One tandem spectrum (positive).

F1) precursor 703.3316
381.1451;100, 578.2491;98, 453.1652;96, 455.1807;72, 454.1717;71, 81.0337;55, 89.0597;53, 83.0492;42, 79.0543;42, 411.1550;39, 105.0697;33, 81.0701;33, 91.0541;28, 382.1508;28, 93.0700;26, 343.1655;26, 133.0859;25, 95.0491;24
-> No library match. No formula scored well. Low-mass fragments fit 105.0697 C8H9+, 93.0700 C7H9+, 91.0541 C7H7+, 89.0597 C4H9O2+, 83.0492 C5H7O+, 81.0701 C6H9+, 81.0337 C5H5O+, 79.0543 C6H7+. Retention time: 4.6 min.

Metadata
Source: Homo sapiens
Mass spectrometer: Q Exactive
Study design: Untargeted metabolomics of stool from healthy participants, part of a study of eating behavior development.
Extract: ethanol-water (9:1)
Method: C18 RP-UHPLC, Q Exactive, positive mode
Clinical group: healthy
Material: stool
Project: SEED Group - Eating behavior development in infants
Keywords: Metabolomics
Accession: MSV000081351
